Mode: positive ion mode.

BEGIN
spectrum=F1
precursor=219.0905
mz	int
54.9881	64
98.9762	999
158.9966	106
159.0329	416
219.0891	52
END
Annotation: Reads as metal adduct ion. Retention time: 0.8 min.

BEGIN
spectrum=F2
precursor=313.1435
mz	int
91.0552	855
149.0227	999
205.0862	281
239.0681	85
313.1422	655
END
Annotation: Fragment formulas: 239.0681 C15H11O3+, 205.0862 C12H13O3+, 149.0227 C8H5O3+, 91.0552 C7H7+. [M+H]+ of C19H20O4; probably Benzyl butyl phthalate, CCCCOC(=O)c1ccccc1C(=O)OCc1ccccc1 or a near isomer. Retention time: 0.8 min.
Structure candidates for C19H20O4 [M+H]+, most likely first: 0.45 Benzyl butyl phthalate, CCCCOC(=O)c1ccccc1C(=O)OCc1ccccc1 | 0.55 none of these

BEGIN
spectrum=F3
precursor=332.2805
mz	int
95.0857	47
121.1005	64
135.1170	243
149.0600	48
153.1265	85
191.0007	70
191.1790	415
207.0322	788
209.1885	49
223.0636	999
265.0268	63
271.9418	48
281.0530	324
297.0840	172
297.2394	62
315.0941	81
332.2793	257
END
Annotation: Reads as siloxane background ion. Retention time: 0.8 min.

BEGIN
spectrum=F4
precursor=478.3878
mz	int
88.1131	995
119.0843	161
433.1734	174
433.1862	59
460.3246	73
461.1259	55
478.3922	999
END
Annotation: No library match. Tentative formulas, best first: C29H52NO4+ (score 0.40, explains 45%). Low-mass fragments fit 88.1131 C5H14N+. Retention time: 0.8 min.

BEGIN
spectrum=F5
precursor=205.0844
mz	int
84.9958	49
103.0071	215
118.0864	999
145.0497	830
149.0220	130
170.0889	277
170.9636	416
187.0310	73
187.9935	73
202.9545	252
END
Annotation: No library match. Formula: undetermined. Precursor loses C4H8 to 149.0220. Retention time: 0.9 min.

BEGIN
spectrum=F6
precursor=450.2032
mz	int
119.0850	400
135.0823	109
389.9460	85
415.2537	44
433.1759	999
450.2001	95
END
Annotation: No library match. Tentative formulas, best first: C22H32N3O5S+ (score 0.38, explains 82%); C25H28N3O5+ (score 0.22, explains 77%); C30H28NO3+ (score 0.17, explains 77%). Precursor loses NH3 to 433.1759. Retention time: 0.9 min.

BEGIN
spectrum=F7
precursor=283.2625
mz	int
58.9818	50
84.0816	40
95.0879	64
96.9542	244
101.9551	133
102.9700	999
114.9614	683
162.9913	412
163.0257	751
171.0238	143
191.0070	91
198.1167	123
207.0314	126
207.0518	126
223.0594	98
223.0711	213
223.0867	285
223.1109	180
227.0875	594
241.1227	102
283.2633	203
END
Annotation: Composition C18H35O2+; not identified further. This scan alone may not settle the call. Much of the strong signal is not assigned to this ion. Retention time: 0.9 min.

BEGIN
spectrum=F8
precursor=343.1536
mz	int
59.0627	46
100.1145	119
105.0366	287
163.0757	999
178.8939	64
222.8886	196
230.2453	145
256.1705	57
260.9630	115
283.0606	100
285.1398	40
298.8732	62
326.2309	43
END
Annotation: Tentatively Di(propylene glycol) dibenzoate, CC(COCC(C)OC(=O)c1ccccc1)OC(=O)c1ccccc1 (C20H22O5, [M+H]+). Retention time: 0.9 min.
Structure candidates for C20H22O5 [M+H]+, most likely first: 0.60 Di(propylene glycol) dibenzoate, CC(COCC(C)OC(=O)c1ccccc1)OC(=O)c1ccccc1 | 0.06 3-(3-benzoyloxypropoxy)propyl benzoate, O=C(OCCCOCCCOC(=O)c1ccccc1)c1ccccc1 | 0.05 2-(2-benzoyloxypropoxy)propyl benzoate, CC(COC(=O)c1ccccc1)OCC(C)OC(=O)c1ccccc1 | 0.29 none of these

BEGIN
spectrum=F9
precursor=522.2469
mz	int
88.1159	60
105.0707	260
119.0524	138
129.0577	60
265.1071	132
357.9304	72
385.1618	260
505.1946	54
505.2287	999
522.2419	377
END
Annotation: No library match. Tentative formulas, best first: C25H41NNaO7S+ (score 0.08, explains 75%). Retention time: 0.9 min.

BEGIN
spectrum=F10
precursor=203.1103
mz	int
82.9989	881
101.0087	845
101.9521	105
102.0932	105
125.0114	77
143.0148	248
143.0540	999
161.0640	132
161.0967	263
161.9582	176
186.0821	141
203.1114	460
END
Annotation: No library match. Formula: undetermined. Precursor loses C3H6 to 161.0640. Retention time: 1.0 min.

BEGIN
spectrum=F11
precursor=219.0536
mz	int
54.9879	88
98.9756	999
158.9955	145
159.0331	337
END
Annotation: Reads as metal adduct ion. Retention time: 1.0 min.

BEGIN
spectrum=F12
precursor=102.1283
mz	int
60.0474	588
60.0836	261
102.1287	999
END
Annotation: Tentative composition C6H16N+. Retention time: 1.0 min.

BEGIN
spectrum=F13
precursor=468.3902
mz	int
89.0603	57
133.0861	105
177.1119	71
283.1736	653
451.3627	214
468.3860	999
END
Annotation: Peaks explained: 451.3627 C24H51O7+, 283.1736 C12H27O7+. Tentatively Hexaethylene glycol monododecyl ether, CCCCCCCCCCCCOCCOCCOCCOCCOCCOCCO or a related isomer (C24H50O7, [M+NH4]+). Retention time: 1.0 min.
Structure candidates for C24H50O7 [M+NH4]+, most likely first: 0.27 Hexaethylene glycol monododecyl ether, CCCCCCCCCCCCOCCOCCOCCOCCOCCOCCO | 0.04 CCCCCCCCCCC(C)OCCOCCOCCOCCOCCOCCO (in silico) | 0.03 CCCCCCCC(CCCC)OCCOCCOCCOCCOCCOCCO | 0.66 none of these

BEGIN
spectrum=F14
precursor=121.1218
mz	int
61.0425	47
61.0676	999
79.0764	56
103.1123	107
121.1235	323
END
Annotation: Tentative composition C6H17O2+. Much of the strong signal is not assigned to this ion. Retention time: 1.0 min.

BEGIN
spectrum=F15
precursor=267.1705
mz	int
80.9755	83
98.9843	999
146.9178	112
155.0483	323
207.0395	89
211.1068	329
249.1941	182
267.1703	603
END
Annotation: [M+H]+ of C12H27O4P, probably Tributyl phosphate, CCCCOP(=O)(OCCCC)OCCCC. Likely class: Organic phosphoric acids and derivatives. This scan alone may not settle the call. Retention time: 1.1 min.
Structure candidates for C12H27O4P [M+H]+, most likely first: 0.85 Tributyl phosphate, CCCCOP(=O)(OCCCC)OCCCC | 0.15 none of these

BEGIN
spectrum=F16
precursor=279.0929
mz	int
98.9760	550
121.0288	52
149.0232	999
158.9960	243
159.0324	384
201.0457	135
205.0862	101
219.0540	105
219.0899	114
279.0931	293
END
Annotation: Composition C18H16OP+; not identified further. Much of the strong signal is not assigned to this ion. Retention time: 1.1 min.

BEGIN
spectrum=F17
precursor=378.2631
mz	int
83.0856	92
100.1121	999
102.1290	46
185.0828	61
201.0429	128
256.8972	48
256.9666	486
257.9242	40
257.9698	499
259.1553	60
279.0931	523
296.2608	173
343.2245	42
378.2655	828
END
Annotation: Peaks explained: 296.2608 C18H34NO2+, 100.1121 C6H14N+. Likely formula C22H35NO4 ([M+H]+, ion C22H36NO4+). Retention time: 1.1 min.

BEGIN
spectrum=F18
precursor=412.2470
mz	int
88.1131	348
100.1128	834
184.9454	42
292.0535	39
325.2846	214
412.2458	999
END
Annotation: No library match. Formula: undetermined. Low-mass fragments fit 100.1128 C6H14N+, 88.1131 C5H14N+. Retention time: 1.1 min.

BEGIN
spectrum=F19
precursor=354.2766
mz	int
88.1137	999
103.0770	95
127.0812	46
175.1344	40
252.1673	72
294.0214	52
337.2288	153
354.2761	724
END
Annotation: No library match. Formula: undetermined. Low-mass fragments fit 103.0770 C5H11O2+, 88.1137 C5H14N+. Retention time: 1.1 min.

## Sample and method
Sample origin: Rattus norvegicus
Method: RP LC-QTOF
Material: lipid standards
Project: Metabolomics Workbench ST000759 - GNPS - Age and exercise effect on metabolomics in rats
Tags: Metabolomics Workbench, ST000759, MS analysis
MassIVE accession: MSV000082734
